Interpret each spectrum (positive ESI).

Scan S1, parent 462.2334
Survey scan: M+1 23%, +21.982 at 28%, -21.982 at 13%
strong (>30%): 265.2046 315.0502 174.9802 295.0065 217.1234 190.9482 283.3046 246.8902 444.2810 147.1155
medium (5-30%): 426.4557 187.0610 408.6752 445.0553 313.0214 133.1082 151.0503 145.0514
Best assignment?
Tentative composition C21H36NO10+. A better scan would help confirm this. Much of the strong signal is not assigned to this ion. RT 50.2 min. CE 35.

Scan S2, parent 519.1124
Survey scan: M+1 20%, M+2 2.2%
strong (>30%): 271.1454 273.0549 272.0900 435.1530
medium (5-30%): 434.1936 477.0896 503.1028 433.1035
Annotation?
Composition C24H23O13+; not identified further. A better scan would help confirm this. RT 50.4 min. CE 35.
Fragment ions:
- 272.0900 C12H16O7+•

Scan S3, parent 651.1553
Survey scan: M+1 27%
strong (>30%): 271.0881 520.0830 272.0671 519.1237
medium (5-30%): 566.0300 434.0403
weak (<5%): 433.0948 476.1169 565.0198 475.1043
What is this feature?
Composition C29H31O17+; not identified further. A better scan would help confirm this. RT 50.0 min. CE 35.
Fragment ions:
- 520.0830 C23H20O14+•
- 272.0671 C15H12O5+•

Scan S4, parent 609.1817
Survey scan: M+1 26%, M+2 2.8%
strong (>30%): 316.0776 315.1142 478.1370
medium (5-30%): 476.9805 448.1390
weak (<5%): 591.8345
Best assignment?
Composition C28H33O15+; not identified further. A better scan would help confirm this. RT 50.3 min. CE 35.

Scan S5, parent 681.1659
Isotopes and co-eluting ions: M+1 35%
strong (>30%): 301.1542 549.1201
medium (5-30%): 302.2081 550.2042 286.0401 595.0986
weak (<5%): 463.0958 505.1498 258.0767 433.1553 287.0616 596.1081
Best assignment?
Composition C30H33O18+; not identified further. A better scan would help confirm this. Much of the strong signal is not assigned to this ion. RT 50.4 min. CE 35.

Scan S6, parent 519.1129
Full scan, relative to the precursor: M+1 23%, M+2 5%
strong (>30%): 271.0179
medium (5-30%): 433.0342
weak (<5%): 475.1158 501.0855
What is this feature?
Tentative composition C24H23O13+. A better scan would help confirm this. Much of the strong signal is not assigned to this ion. RT 50.3 min. CE 35.

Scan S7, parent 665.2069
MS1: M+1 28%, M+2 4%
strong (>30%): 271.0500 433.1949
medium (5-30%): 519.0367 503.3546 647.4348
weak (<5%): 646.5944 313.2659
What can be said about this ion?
Tentative composition C31H37O16+. A better scan would help confirm this. Much of the strong signal is not assigned to this ion. RT 49.9 min. CE 35.

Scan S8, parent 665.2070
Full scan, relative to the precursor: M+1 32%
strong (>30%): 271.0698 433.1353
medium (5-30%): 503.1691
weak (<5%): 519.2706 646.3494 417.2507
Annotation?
Tentative composition C31H37O16+. A better scan would help confirm this. Much of the strong signal is not assigned to this ion. RT 49.9 min. CE 35.

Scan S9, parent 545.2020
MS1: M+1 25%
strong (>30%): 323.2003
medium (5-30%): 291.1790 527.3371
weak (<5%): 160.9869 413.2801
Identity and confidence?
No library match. Formula candidates: C28H33O11+ (54% of fragment height). If right, neutral C28H32O11, [M+H]+. RT 50.0 min. CE 35.

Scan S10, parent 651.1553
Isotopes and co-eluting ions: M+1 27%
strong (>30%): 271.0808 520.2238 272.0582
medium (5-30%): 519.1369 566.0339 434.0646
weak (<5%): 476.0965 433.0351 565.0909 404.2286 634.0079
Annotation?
Composition C29H31O17+; not identified further. A better scan would help confirm this. Much of the strong signal is not assigned to this ion. RT 50.1 min. CE 35.

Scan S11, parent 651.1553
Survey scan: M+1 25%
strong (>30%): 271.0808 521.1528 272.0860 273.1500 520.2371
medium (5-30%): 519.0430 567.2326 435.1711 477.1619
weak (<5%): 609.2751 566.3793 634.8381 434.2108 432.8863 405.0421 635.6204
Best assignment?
Composition C29H31O17+; not identified further. A better scan would help confirm this. RT 50.2 min. CE 35.

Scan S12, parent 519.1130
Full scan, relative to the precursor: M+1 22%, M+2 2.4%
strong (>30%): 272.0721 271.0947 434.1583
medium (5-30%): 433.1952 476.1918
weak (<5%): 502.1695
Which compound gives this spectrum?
Composition C24H23O13+; not identified further. A better scan would help confirm this. RT 50.3 min. CE 35.

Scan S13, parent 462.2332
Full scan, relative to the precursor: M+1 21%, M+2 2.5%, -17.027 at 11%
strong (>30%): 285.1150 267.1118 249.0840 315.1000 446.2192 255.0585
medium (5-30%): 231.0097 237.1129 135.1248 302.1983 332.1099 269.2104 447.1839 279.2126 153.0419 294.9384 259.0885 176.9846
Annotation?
Tentative composition C21H36NO10+. A better scan would help confirm this. RT 50.3 min. CE 35.

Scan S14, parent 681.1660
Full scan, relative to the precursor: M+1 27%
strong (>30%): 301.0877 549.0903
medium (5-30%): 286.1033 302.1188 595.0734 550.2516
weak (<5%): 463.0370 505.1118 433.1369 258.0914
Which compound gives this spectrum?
Composition C30H33O18+; not identified further. A better scan would help confirm this. RT 49.9 min. CE 35.

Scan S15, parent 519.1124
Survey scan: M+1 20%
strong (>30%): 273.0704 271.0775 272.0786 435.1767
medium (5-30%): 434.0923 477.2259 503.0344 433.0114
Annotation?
Composition C24H23O13+; not identified further. A better scan would help confirm this. RT 50.4 min. CE 35.

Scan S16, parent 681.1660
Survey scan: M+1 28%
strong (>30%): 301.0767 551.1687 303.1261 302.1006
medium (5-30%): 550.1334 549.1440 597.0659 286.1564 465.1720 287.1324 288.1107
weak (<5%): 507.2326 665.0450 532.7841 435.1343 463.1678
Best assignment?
Tentative composition C30H33O18+. RT 49.9 min. CE 35.
Fragment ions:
- 550.1334 C25H26O14+•
- 549.1440 C22H29O16+
- 302.1006 C13H18O8+•
- 301.0767 C9H17O11+
Candidates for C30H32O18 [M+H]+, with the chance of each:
- 13% Chrysoeriol 7-O-(6''-malonyl-apiosyl-glucoside), COc1cc(-c2cc(=O)c3c(O)cc(OC4OC(COC(=O)CC(=O)O)C(O)C(O)C4OC4OCC(O)(CO)C4O)cc3o2)ccc1O
- 87% not listed

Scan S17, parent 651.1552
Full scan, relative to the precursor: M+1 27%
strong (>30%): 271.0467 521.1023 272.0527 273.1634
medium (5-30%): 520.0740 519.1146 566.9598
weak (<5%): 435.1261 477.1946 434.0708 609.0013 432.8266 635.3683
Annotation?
Composition C29H31O17+; not identified further. A better scan would help confirm this. RT 50.2 min. CE 35.

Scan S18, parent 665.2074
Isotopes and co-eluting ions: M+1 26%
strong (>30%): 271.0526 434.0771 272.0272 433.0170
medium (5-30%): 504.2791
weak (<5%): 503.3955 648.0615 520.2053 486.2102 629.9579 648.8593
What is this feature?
Tentative composition C31H37O16+. A better scan would help confirm this. RT 49.9 min. CE 35.

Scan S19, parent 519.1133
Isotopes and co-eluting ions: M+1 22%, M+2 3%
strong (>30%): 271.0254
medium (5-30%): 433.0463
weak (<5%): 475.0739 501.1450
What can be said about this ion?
Tentative composition C24H23O13+. A better scan would help confirm this. RT 50.2 min. CE 35.

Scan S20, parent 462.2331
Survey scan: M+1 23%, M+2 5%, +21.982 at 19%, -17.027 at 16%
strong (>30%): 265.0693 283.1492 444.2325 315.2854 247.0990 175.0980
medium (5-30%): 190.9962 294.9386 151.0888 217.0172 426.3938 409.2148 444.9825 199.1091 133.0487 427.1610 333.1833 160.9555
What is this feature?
Tentative composition C21H36NO10+. A better scan would help confirm this. Much of the strong signal is not assigned to this ion. RT 50.2 min. CE 35.

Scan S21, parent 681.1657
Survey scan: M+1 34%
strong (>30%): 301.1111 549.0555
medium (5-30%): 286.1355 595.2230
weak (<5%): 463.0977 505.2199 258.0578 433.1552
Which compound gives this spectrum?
Composition C30H33O18+; not identified further. A better scan would help confirm this. RT 50.4 min. CE 35.

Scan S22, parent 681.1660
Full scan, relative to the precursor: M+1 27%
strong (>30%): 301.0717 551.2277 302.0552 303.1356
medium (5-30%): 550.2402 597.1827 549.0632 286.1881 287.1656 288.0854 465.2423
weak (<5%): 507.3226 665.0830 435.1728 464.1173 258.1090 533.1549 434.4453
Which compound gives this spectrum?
Composition C30H33O18+; not identified further. A better scan would help confirm this. RT 49.9 min. CE 35.

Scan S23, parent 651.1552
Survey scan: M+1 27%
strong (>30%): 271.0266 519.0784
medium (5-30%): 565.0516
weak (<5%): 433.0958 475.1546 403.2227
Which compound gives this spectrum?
Composition C29H31O17+; not identified further. A better scan would help confirm this. Much of the strong signal is not assigned to this ion. RT 50.0 min. CE 35.

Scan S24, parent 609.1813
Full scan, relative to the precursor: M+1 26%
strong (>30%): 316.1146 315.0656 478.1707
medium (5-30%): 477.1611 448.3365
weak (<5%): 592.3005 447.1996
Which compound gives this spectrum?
[M+H]+ of C28H32O15; a weak lead is Diosmin, COc1ccc(-c2cc(=O)c3c(O)cc(OC4OC(COC5OC(C)C(O)C(O)C5O)C(O)C(O)C4O)cc3o2)cc1O or something close to it. RT 50.4 min. CE 35.
Fragment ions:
- 477.1611 C20H29O13+
- 316.1146 C14H20O8+•
- 315.0656 C20H11O4+
Candidates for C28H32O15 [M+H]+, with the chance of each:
- 66% Diosmin, COc1ccc(-c2cc(=O)c3c(O)cc(OC4OC(COC5OC(C)C(O)C(O)C5O)C(O)C(O)C4O)cc3o2)cc1O
- 34% not listed

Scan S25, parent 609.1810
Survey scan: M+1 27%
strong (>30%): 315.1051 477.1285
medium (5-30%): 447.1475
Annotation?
Tentative composition C28H33O15+. A better scan would help confirm this. RT 50.3 min. CE 35.

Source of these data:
Listed for the study as a whole: Petroselinum crispum, blank sample
Mass spectrometer: LTQ-FT (Thermo Fisher Scientific)
Sample: organism: Petroselinum crispum; cultivar: Paramount; treatment: greenhouse grown, 34S labeled; tissue: shoot
Study: LC-MS analysis of parsley
Repository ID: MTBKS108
